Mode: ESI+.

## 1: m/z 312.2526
76.038 | 4 <C2H6NO2+>; 82.066 | 5 <C5H8N+>; 83.085 | 8 <C6H11+>; 93.072 | 5; 95.087 | 7; 109.098 | 8; 116.070 | 100 <C5H10NO2+>; 117.073 | 11; 124.119 | 5; 126.099 | 5; 135.108 | 4; 142.154 | 16; 147.043 | 5; 211.149 | 5; 224.163 | 4 <C13H22NO2+ loss of C5H12O>; 266.247 | 5 <C17H32NO+ loss of CH2O2>; 278.288 | 5; 294.241 | 12 <C18H32NO2+ loss of H2O>; 295.245 | 14; 305.219 | 5; 310.311 | 63; 312.255 | 32 <C18H34NO3+ (precursor)>
Likely formula C18H33NO3 ([M+H]+, ion C18H34NO3+). Likely class: Carboxylic acids and derivatives. Eluted at 5.1 min.

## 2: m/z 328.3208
76.042 | 5; 81.064 | 6; 83.086 | 8 <C6H11+>; 86.057 | 5; 86.095 | 3; 97.101 | 8 <C7H13+>; 111.079 | 5; 121.101 | 5 <C9H13+>; 137.132 | 5 <C10H17+>; 159.114 | 3; 235.242 | 4; 252.268 | 4 <C17H34N+ loss of C3H8O2>; 257.189 | 4; 265.232 | 5; 280.296 | 14; 281.301 | 7; 292.300 | 4 <C20H38N+ loss of 2 H2O>; 298.687 | 3; 310.309 | 100 <C20H40NO+ loss of H2O>; 311.315 | 45; 312.252 | 9; 312.293 | 5
Likely formula C20H41NO2 ([M+H]+, ion C20H42NO2+). Eluted at 5.1 min.
Possible structures for C20H41NO2 [M+H]+ (probability): 0.12 N,N-Dimethylsphingosine, CCCCCCCCCCCCCC=CC(O)C(CO)N(C)C; 0.88 none of these

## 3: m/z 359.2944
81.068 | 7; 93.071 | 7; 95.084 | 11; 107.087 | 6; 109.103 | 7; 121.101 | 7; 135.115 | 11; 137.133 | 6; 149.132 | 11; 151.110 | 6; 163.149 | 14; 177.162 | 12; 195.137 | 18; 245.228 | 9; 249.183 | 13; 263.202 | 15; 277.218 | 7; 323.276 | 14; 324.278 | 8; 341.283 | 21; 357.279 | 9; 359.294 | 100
Ion formula C24H39O2+; adduct and structure open. This scan alone may not settle the call. Eluted at 5.1 min.

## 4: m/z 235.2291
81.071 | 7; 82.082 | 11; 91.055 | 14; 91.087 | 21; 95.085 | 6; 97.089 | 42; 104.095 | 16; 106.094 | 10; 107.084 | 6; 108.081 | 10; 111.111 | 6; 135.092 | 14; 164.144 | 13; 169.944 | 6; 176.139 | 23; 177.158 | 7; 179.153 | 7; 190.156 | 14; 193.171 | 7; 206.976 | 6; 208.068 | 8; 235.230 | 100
Small ions: 164.144 C11H18N+. Formula: undetermined. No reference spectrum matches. Eluted at 5.1 min.

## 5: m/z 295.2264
79.054 | 14 <C6H7+>; 81.033 | 63 <C5H5O+>; 81.069 | 27 <C6H9+>; 83.051 | 15; 91.056 | 11; 93.070 | 28 <C7H9+>; 95.048 | 20 <C6H7O+>; 97.101 | 10 <C7H13+>; 107.086 | 18 <C8H11+>; 109.063 | 16; 109.099 | 15; 125.096 | 15 <C8H13O+>; 133.098 | 15; 147.117 | 12 <C11H15+>; 151.111 | 43 <C10H15O+>; 171.114 | 13; 231.210 | 12 <C17H27+ loss of CH2O2 + H2O>; 241.194 | 14 <C18H25+ loss of 3 H2O>; 249.223 | 17; 259.203 | 12; 277.216 | 100 <C18H29O2+ loss of H2O>; 278.217 | 21
A weak lead: FA 18:3;O, C18H30O3, [M+H]+. Eluted at 5.1 min.

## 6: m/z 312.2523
77.035 | 3; 95.084 | 5; 97.064 | 4 <C6H9O+>; 97.101 | 3; 112.118 | 2; 115.965 | 2; 116.070 | 100 <C5H10NO2+>; 117.077 | 4; 121.109 | 5; 123.122 | 4; 130.066 | 2; 136.120 | 3; 176.146 | 2; 200.018 | 3; 230.101 | 3; 266.253 | 3; 277.209 | 2; 293.214 | 2; 294.259 | 2; 296.299 | 2; 310.302 | 11; 312.250 | 40 <C18H34NO3+ (precursor)>
Likely formula C18H33NO3 ([M+H]+, ion C18H34NO3+). This scan alone may not settle the call. Eluted at 5.1 min.

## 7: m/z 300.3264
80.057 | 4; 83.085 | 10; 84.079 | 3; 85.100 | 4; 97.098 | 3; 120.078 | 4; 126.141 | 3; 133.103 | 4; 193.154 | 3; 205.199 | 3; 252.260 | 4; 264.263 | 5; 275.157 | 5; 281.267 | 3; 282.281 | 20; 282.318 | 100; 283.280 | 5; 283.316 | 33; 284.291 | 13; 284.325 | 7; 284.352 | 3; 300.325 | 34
Ion formula C19H42NO+; adduct and structure open. This scan alone may not settle the call. Eluted at 5.1 min.

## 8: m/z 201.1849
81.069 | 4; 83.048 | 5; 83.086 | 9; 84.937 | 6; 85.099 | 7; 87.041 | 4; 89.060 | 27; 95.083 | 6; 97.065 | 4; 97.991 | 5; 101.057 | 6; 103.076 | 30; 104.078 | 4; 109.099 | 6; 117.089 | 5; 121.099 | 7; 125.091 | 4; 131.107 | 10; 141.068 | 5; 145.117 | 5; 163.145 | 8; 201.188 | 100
Small ions: 131.107 C7H15O2+, 103.076 C5H11O2+, 89.060 C4H9O2+, 83.086 C6H11+. Commonly read as 89.060 (polyethylene glycol unit), though other structures fit. Tentative formulas, best first: C12H25O2+ (score 0.46, explains 39%). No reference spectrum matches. Eluted at 5.1 min.

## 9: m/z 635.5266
83.085 | 11 <C6H11+>; 95.087 | 7; 97.065 | 7 <C6H9O+>; 97.101 | 10 <C7H13+>; 107.086 | 8 <C8H11+>; 109.101 | 7 <C8H13+>; 121.100 | 11 <C9H13+>; 123.118 | 9; 135.116 | 20 <C10H15+>; 139.112 | 6 <C9H15O+>; 149.133 | 20 <C11H17+>; 153.127 | 8 <C10H17O+>; 163.149 | 8; 185.154 | 9 <C11H21O2+>; 205.194 | 32 <C15H25+>; 223.206 | 56 <C15H27O+>; 241.217 | 100 <C15H29O2+>; 242.222 | 13; 259.227 | 8 <C15H31O3+>; 341.281 | 6; 359.294 | 39 <C24H39O2+>; 360.299 | 8
Tentative composition C39H71O6+. This scan alone may not settle the call. Eluted at 5.2 min.

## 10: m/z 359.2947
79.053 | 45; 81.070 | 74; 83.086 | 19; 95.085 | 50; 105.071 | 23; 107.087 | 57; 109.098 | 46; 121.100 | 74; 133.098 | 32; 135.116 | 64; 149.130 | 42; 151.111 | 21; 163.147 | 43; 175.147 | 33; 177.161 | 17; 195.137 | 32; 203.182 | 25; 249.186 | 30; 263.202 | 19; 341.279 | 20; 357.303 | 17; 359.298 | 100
Tentative formulas, best first: C24H39O2+ (score 0.59, explains 55%). Under C24H39O2+: main product ions: 195.137 C12H19O2+, 175.147 C13H19+, 163.147 C12H19+, 151.111 C10H15O+, 135.116 C10H15+, 121.100 C9H13+, 95.085 C7H11+, 83.086 C6H11+, 81.070 C6H9+, 79.053 C6H7+. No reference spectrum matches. Eluted at 5.2 min.

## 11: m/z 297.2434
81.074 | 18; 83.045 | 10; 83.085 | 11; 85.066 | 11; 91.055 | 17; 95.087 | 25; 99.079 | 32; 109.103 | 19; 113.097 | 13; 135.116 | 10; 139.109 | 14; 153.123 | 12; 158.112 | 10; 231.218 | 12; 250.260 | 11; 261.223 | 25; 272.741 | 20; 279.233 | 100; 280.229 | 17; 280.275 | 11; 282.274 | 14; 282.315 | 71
Ion formula C18H33O3+; adduct and structure open. Some main peaks are unassigned, so the spectrum may be mixed. Eluted at 5.2 min.

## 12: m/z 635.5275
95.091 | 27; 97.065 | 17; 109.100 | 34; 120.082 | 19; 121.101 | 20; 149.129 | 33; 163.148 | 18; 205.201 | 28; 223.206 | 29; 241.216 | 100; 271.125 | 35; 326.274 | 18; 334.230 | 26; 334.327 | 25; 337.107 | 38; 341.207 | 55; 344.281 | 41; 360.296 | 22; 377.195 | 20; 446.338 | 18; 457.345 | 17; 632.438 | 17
Small ions: 163.148 C12H19+, 121.101 C9H13+, 97.065 C6H9O+. Formula: undetermined. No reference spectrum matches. Eluted at 5.2 min.

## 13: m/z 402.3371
75.027 | 4; 83.086 | 5 <C6H11+>; 95.086 | 4 <C7H11+>; 103.057 | 4; 121.066 | 7; 131.048 | 8 <C9H7O+>; 137.057 | 4; 145.063 | 9; 149.027 | 5; 149.059 | 26 <C9H9O2+>; 150.062 | 5; 151.073 | 3; 159.081 | 3 <C11H11O+>; 161.060 | 8 <C10H9O2+>; 163.076 | 13 <C10H11O2+>; 166.053 | 13; 177.090 | 3 <C11H13O2+>; 294.278 | 5 <C19H36NO+>; 340.285 | 11; 341.293 | 3; 400.317 | 5; 402.337 | 100 <C26H44NO2+ (precursor)>
Tentative composition C26H44NO2+. Eluted at 5.2 min.

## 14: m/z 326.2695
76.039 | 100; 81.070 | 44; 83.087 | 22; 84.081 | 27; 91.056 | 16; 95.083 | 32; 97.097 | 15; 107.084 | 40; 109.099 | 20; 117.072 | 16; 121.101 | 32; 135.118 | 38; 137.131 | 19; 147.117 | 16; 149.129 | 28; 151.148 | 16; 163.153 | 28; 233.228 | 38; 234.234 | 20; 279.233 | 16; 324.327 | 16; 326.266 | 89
Probably FA 17:1 amide of glycine, C19H35NO3, as [M+H]+. Eluted at 5.2 min.

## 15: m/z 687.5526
76.039 | 24 <C2H6NO2+>; 83.086 | 3; 93.069 | 1; 95.086 | 3; 97.101 | 3; 109.100 | 2; 111.116 | 2; 121.101 | 3; 135.117 | 4; 137.129 | 1; 149.131 | 3; 163.145 | 2; 177.165 | 1; 233.228 | 3; 251.235 | 2; 280.260 | 1; 326.269 | 37 <C19H36NO3+>; 327.273 | 8; 328.271 | 1; 344.280 | 100 <C19H38NO4+>; 345.283 | 18; 346.279 | 2
Tentative composition C38H75N2O8+. This ion alone may not settle the call. Eluted at 5.2 min.

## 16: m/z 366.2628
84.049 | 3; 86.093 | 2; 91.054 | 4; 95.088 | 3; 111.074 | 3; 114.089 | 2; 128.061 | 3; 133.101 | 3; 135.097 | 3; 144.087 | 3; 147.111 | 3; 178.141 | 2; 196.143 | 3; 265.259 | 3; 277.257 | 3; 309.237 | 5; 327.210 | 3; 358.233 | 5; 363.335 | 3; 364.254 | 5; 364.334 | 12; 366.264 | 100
Small ions: 133.101 C10H13+, 91.054 C7H7+. Commonly read as 91.054 (benzyl or tropylium), though other structures fit. Formula: undetermined. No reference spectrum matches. Eluted at 5.2 min.

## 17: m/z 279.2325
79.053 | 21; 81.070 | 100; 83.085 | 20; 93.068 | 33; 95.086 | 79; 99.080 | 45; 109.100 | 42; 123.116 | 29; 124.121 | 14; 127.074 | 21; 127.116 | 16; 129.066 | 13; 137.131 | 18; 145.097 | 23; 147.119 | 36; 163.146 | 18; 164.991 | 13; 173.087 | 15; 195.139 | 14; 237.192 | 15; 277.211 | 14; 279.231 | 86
Ion formula C18H31O2+; adduct and structure open. May be an in-source fragment. Eluted at 5.3 min.

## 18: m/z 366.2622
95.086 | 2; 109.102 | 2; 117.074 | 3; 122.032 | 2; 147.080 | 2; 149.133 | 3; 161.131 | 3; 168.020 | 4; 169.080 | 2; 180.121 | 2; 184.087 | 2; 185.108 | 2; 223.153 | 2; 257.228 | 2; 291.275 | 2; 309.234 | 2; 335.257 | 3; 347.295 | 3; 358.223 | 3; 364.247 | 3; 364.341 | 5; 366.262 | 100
Ion formula C19H37NNaO4+; adduct and structure open. This ion alone may not settle the call. Eluted at 5.3 min.

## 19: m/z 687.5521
76.040 | 19 <C2H6NO2+>; 77.041 | 2; 81.071 | 2; 83.085 | 4 <C6H11+>; 95.084 | 3; 97.100 | 4; 109.101 | 2; 111.118 | 2; 120.079 | 2; 121.101 | 5 <C9H13+>; 123.117 | 2; 135.115 | 4; 149.131 | 2; 163.146 | 2; 233.227 | 5 <C17H29+>; 251.237 | 4; 279.236 | 1; 326.269 | 34 <C19H36NO3+>; 327.272 | 9; 344.279 | 100 <C19H38NO4+>; 345.283 | 17; 346.279 | 2
Tentative composition C38H75N2O8+. This ion alone may not settle the call. Eluted at 5.3 min.

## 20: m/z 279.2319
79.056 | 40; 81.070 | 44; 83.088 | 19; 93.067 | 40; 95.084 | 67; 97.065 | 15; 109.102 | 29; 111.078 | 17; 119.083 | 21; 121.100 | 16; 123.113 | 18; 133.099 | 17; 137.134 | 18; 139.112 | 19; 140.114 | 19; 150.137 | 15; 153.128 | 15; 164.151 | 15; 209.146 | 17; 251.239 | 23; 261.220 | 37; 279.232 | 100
Ion formula C18H31O2+; adduct and structure open. May be an in-source fragment. Eluted at 5.3 min.

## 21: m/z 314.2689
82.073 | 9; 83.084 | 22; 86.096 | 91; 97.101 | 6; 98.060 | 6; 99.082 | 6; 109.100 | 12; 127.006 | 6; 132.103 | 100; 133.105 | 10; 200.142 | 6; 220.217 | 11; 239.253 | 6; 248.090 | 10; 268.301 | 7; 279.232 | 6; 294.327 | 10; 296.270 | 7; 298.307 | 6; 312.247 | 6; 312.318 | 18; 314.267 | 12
Likely formula C18H35NO3 ([M+H]+, ion C18H36NO3+). Eluted at 5.3 min.

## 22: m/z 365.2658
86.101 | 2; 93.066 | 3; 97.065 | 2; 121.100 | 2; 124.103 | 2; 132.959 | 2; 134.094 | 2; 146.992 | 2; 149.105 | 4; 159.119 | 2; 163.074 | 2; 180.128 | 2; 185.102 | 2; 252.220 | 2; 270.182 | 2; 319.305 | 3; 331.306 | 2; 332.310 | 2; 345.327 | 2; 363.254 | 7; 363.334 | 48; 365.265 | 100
Tentative composition C20H38NaO4+. This scan alone may not settle the call. Eluted at 5.3 min.

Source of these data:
Organism: Homo sapiens
MS platform: maXis
Study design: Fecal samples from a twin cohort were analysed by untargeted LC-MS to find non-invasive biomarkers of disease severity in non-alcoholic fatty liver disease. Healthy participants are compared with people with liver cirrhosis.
Extract: methanol-water (1:1)
Clinical group: healthy
Method: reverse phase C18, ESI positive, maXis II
Material: feces
Project: twin study
Repository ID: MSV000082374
